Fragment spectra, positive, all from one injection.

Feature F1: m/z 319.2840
85.101 200 "C6H13+"
89.060 999
124.955 40
133.086 166
151.096 367 "C6H15O4+"
[M+H]+ of C18H38O4; probably Triethylene Glycol Monododecyl Ether, CCCCCCCCCCCCOCCOCCOCCO or a near isomer. (p = 0.80). Eluted at 5.5 min.
Possible structures for C18H38O4 [M+H]+ (probability): Triethylene Glycol Monododecyl Ether, CCCCCCCCCCCCOCCOCCOCCO: 80%; other: 20%

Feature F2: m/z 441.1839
83.086 136 "C6H11+"
124.039 209 "C6H6NO2+"
154.086 243 "C8H12NO2+"
166.086 999 "C9H12NO2+"
190.032 268 "C10H8NOS+"
205.043 302 "C10H9N2OS+"
206.027 89 "C10H8NO2S+"
208.169 106 "C13H22NO+"
236.164 483 "C14H22NO2+"
256.079 80 "C15H14NOS+"
301.136 562 "C17H21N2OS+"
302.084 118 "C16H16NO3S+"
423.173 218 "C24H27N2O3S+ loss of H2O"
441.183 651 "precursor"
C24H29N2O4S+; most likely C24H28N2O4S as [M+H]+. No structure assigned. (p = 0.85). Eluted at 5.5 min.

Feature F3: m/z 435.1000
91.054 58 "C7H7+"
131.085 999 "C10H11+"
159.080 281 "C11H11O+"
185.096 30
249.184 36
250.188 30
252.002 39
276.021 77
417.097 31
417.187 91
435.105 75
Tentative composition C18H20ClN6O3S+. (p = 0.64). Eluted at 5.5 min.
Possible structures for C18H19ClN6O3S [M+H]+ (probability): O=C(Cc1ccc(CCCNS(=O)(=O)c2ccccc2Cl)cc1)Nc1nn[nH]n1: 12%; other: 88%

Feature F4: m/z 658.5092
85.101 163 "C6H13+"
87.044 74 "C4H7O2+"
89.060 999 "C4H9O2+"
97.101 37
117.091 65 "C6H13O2+"
133.086 565 "C6H13O3+"
177.112 160 "C8H17O4+"
221.138 32
271.262 42 "C17H35O2+"
315.290 41 "C19H39O3+"
Tentatively C13-Alcohol-10-ethoxylate, CCCCCCCCCCCCCOCCOCCOCCOCCOCCOCCOCCOCCOCCOCCO or a related isomer (C33H68O11, [M+NH4]+). (p = 0.52). Eluted at 5.6 min.
Possible structures for C33H68O11 [M+NH4]+ (probability): C13-Alcohol-10-ethoxylate, CCCCCCCCCCCCCOCCOCCOCCOCCOCCOCCOCCOCCOCCOCCO: 41%; CC(C)CCCCCCCCCCOCCOCCOCCOCCOCCOCCOCCOCCOCCOCCO: 5%; other: 54%

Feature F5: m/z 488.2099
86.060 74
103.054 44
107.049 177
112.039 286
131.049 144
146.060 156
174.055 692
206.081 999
Tentative formulas, best first: C26H34NO6S+ 0.58; C20H35NNaO11+ 0.33; C29H31ClN3O2+ 0.09. Assuming C26H34NO6S+: assigned ions: 206.081 C11H12NO3+, 174.055 C10H8NO2+, 146.060 C9H8NO+, 131.049 C9H7O+, 112.039 C5H6NO2+, 107.049 C7H7O+, 103.054 C8H7+, 86.060 C4H8NO+. Eluted at 5.6 min.

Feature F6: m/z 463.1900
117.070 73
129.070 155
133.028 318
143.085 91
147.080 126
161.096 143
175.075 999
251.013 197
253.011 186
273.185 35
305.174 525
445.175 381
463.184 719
Small ions: 143.085 C11H11+, 129.070 C10H9+, 117.070 C9H9+. Eluted at 5.7 min.

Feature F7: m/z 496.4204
83.086 38
85.101 177 "C6H13+"
89.060 999
97.101 61 "C7H13+"
117.091 38
133.086 530
177.112 146
283.175 157 "C12H27O7+"
285.278 41
329.305 33
479.393 123 "C26H55O7+ loss of NH3"
Tentatively 3,6,9,12,15,18-Hexaoxadotriacontan-1-ol, CCCCCCCCCCCCCCOCCOCCOCCOCCOCCOCCO or a related isomer (C26H54O7, [M+NH4]+). (p = 0.59). Eluted at 5.7 min.
Possible structures for C26H54O7 [M+NH4]+ (probability): 3,6,9,12,15,18-Hexaoxadotriacontan-1-ol, CCCCCCCCCCCCCCOCCOCCOCCOCCOCCOCCO: 59%; other: 41%

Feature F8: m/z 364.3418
85.101 151 "C6H13+"
89.060 999
107.070 61 "C4H11O3+"
133.086 247
151.096 721 "C6H15O4+"
347.315 117 "C20H43O4+ loss of NH3"
Tentatively 2-[2-(2-tetradecoxyethoxy)ethoxy]ethanol, CCCCCCCCCCCCCCOCCOCCOCCO or a related isomer (C20H42O4, [M+NH4]+). Class: Organooxygen compounds. (p = 0.61). Eluted at 5.7 min.
Possible structures for C20H42O4 [M+NH4]+ (probability): 2-[2-(2-tetradecoxyethoxy)ethoxy]ethanol, CCCCCCCCCCCCCCOCCOCCOCCO: 61%; other: 39%

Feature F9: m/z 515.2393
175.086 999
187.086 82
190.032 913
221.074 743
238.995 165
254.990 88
Tentative formulas, best first: C28H39N2O3S2+ 0.12. Eluted at 5.7 min.

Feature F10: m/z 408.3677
85.101 134 "C6H13+"
89.060 999
107.070 65 "C4H11O3+"
133.086 391
151.097 60 "C6H15O4+"
177.112 101
195.122 344 "C8H19O5+"
391.342 271 "C22H47O5+ loss of NH3"
Tentatively 2-[2-[2-(2-tetradecoxyethoxy)ethoxy]ethoxy]ethanol, CCCCCCCCCCCCCCOCCOCCOCCOCCO or a related isomer (C22H46O5, [M+NH4]+). (p = 0.69). Eluted at 5.7 min.
Possible structures for C22H46O5 [M+NH4]+ (probability): 2-[2-[2-(2-tetradecoxyethoxy)ethoxy]ethoxy]ethanol, CCCCCCCCCCCCCCOCCOCCOCCOCCO: 69%; other: 31%

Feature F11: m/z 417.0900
128.062 77 "C10H8+•"
143.085 69 "C11H11+"
165.070 60 "C13H9+"
167.085 422 "C13H11+"
236.998 128 "C11H7Cl2N2+"
250.006 59 "C12H8Cl2N2+•"
263.013 256 "C13H9Cl2N2+"
274.005 172 "C14H8Cl2N2+•"
275.013 92 "C14H9Cl2N2+"
276.022 98 "C14H10Cl2N2+•"
289.029 299 "C15H11Cl2N2+"
319.021 109
334.044 146
417.091 999 "precursor"
Tentative composition C25H19Cl2N2+. (p = 0.65). Eluted at 5.7 min.

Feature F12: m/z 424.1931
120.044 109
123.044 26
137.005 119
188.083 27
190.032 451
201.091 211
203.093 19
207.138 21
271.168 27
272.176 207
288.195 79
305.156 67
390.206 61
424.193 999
Mass differences fit H2S to 390.206. Tentative formulas, best first: C25H30NO3S+ 0.52. Top candidate: [M+H]+ of C25H29NO3S. Assuming C25H30NO3S+: peaks explained: 390.206 C25H28NO3+, 305.156 C18H25O2S+, 288.195 C18H26NO2+, 271.168 C18H23O2+, 207.138 C13H19O2+, 201.091 C13H13O2+, 190.032 C10H8NOS+, 137.005 C7H5OS+, 123.044 C7H7O2+, 120.044 C7H6NO+. Eluted at 5.7 min.

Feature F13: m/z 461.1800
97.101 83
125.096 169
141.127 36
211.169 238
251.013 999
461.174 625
Tentative formulas, best first: C24H29O9+ 0.86. Assuming C24H29O9+: fragments: 211.169 C13H23O2+, 125.096 C8H13O+, 97.101 C7H13+. Eluted at 5.7 min.

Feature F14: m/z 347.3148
85.101 67 "C6H13+"
89.060 999
107.071 39
133.086 147
151.097 321 "C6H15O4+"
344.405 35
[M+H]+ of C20H42O4; probably 2-[2-(2-tetradecoxyethoxy)ethoxy]ethanol, CCCCCCCCCCCCCCOCCOCCOCCO or a near isomer. Class: Organooxygen compounds. (p = 0.72). Eluted at 5.7 min.
Possible structures for C20H42O4 [M+H]+ (probability): 2-[2-(2-tetradecoxyethoxy)ethoxy]ethanol, CCCCCCCCCCCCCCOCCOCCOCCO: 72%; other: 28%

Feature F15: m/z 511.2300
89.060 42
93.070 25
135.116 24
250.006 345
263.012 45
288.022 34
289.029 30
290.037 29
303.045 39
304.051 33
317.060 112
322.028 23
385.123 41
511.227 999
Small ions: 135.116 C10H15+, 93.070 C7H9+, 89.060 C4H9O2+. Eluted at 5.8 min.

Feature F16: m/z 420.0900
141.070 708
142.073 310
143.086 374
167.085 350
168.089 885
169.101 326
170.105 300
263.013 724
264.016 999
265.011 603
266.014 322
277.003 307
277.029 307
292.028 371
Small ions: 169.101 C13H13+, 143.086 C11H11+, 141.070 C11H9+. Eluted at 5.8 min.

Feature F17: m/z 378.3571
85.101 144 "C6H13+"
89.060 999
107.070 63 "C4H11O3+"
133.086 236
151.096 662 "C6H15O4+"
361.331 104 "C21H45O4+ loss of NH3"
Tentatively 2-[2-(2-pentadecoxyethoxy)ethoxy]ethanol, CCCCCCCCCCCCCCCOCCOCCOCCO or a related isomer (C21H44O4, [M+NH4]+). (p = 0.66). Eluted at 5.8 min.
Possible structures for C21H44O4 [M+NH4]+ (probability): 2-[2-(2-pentadecoxyethoxy)ethoxy]ethanol, CCCCCCCCCCCCCCCOCCOCCOCCO: 66%; other: 34%

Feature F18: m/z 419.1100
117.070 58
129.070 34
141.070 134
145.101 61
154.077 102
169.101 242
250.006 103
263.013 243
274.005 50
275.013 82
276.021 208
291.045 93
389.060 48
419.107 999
Small ions: 169.101 C13H13+, 145.101 C11H13+, 141.070 C11H9+, 129.070 C10H9+, 117.070 C9H9+. Eluted at 5.8 min.

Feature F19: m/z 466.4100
83.086 39
85.101 197 "C6H13+"
89.060 999
97.101 38
133.086 583
151.096 36
177.112 102
239.148 255 "C10H23O6+"
299.296 32
449.385 166
Tentatively CCCCCCCCCCCCCCCOCCOCCOCCOCCOCCO or a related isomer (C25H52O6, [M+NH4]+). (p = 0.53). Eluted at 5.8 min.
Possible structures for C25H52O6 [M+NH4]+ (probability): CCCCCCCCCCCCCCCOCCOCCOCCOCCOCCO: 53%; other: 47%

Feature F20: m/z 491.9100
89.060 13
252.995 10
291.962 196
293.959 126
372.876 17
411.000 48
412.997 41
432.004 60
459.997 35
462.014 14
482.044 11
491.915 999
Likely inorganic or metal-containing ion. (p = 0.80). Eluted at 5.8 min.

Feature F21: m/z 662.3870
97.065 43 "C6H9O+"
137.005 63 "C7H5OS+"
178.032 66 "C9H8NOS+"
190.032 115 "C10H8NOS+"
274.125 36
366.188 37
371.294 42 "C25H39O2+"
408.199 123 "C25H30NO2S+"
424.193 350 "C25H30NO3S+"
425.341 602 "C29H45O2+"
436.193 33
518.271 80 "C32H40NO3S+"
602.366 405 "C38H52NO3S+ loss of C2H4O2"
644.376 999 "C40H54NO4S+ loss of H2O"
Tentative composition C40H56NO5S+. (p = 0.75). Eluted at 5.8 min.

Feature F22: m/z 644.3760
97.064 31 "C6H9O+"
137.006 51 "C7H5OS+"
178.032 54 "C9H8NOS+"
190.033 135 "C10H8NOS+"
274.129 57
296.033 39
408.201 63
425.340 568 "C29H45O2+"
450.429 31
602.366 463 "C38H52NO3S+ loss of C2H2O"
644.376 999 "precursor"
Tentative composition C40H54NO4S+. This ion alone may not settle the call. (p = 0.72). Eluted at 5.8 min.

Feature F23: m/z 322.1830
177.036 17 "C10H9OS+"
204.102 16 "C12H14NO2+"
208.042 26 "C10H10NO2S+"
209.050 16
218.117 32 "C13H16NO2+"
223.066 12
234.094 15 "C13H16NOS+ loss of C5H12O"
237.082 224 "C12H15NO2S+•"
238.090 12 "C12H16NO2S+ loss of C6H12"
260.164 35 "C16H22NO2+ loss of C2H6S"
265.112 26
279.128 288 "C15H21NO2S+•"
289.203 34 "C18H27NO2+•"
322.183 999 "precursor"
Tentative composition C18H28NO2S+. (p = 0.53). Eluted at 5.9 min.

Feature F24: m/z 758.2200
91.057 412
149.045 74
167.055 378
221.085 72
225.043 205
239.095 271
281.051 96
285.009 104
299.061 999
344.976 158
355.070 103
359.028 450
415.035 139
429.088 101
Likely siloxane background ion. (p = 0.95). Eluted at 6.2 min.

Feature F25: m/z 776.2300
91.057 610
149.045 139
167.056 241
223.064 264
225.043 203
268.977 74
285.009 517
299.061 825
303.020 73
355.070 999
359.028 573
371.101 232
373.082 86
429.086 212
Likely siloxane background ion. (p = 0.95). Eluted at 6.3 min.

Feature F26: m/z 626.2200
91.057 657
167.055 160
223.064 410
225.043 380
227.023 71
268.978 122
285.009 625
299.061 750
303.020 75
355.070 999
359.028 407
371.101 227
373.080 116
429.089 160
Likely siloxane background ion. (p = 0.95). Eluted at 6.4 min.

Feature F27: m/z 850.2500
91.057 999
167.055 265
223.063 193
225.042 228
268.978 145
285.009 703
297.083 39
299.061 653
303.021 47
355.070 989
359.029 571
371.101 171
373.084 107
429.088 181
Likely siloxane background ion. (p = 0.95). Eluted at 6.6 min.

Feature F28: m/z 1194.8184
83.049 76 "C5H7O+"
107.049 201 "C7H7O+ hydroxybenzyl"
149.059 108 "C9H9O2+"
163.112 366 "C11H15O+"
203.143 49 "C14H19O+"
205.122 84 "C13H17O2+"
219.174 999 "C15H23O+"
415.172 91
563.227 445
619.290 217
675.353 174 "C40H51O9+"
729.290 136 "C41H45O12+"
731.415 167 "C44H59O9+"
785.351 40 "C45H53O12+"
Likely Antioxidant 1010, CC(C)(C)c1cc(CCC(=O)OCC(COC(=O)CCc2cc(C(C)(C)C)c(O)c(C(C)(C)C)c2)(COC(=O)CCc2cc(C(C)(C)C)c(O)c(C(C)(C)C)c2)COC(=O)CCc2cc(C(C)(C)C)c(O)c(C(C)(C)C)c2)cc(C(C)(C)C)c1O (C73H108O12, [M+NH4]+). (p = 0.85). Eluted at 6.7 min.
Possible structures for C73H108O12 [M+NH4]+ (probability): Antioxidant 1010, CC(C)(C)c1cc(CCC(=O)OCC(COC(=O)CCc2cc(C(C)(C)C)c(O)c(C(C)(C)C)c2)(COC(=O)CCc2cc(C(C)(C)C)c(O)c(C(C)(C)C)c2)COC(=O)CCc2cc(C(C)(C)C)c(O)c(C(C)(C)C)c2)cc(C(C)(C)C)c1O: 85%; other: 15%

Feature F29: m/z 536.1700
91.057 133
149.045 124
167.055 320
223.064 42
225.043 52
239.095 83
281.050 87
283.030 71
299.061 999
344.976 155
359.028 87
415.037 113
Likely siloxane background ion. (p = 0.95). Eluted at 6.7 min.

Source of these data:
Organism: Pseudomonas
Instrument: Q Exactive
Fraction: 16
Project: Fractions Pseudomonas
Repository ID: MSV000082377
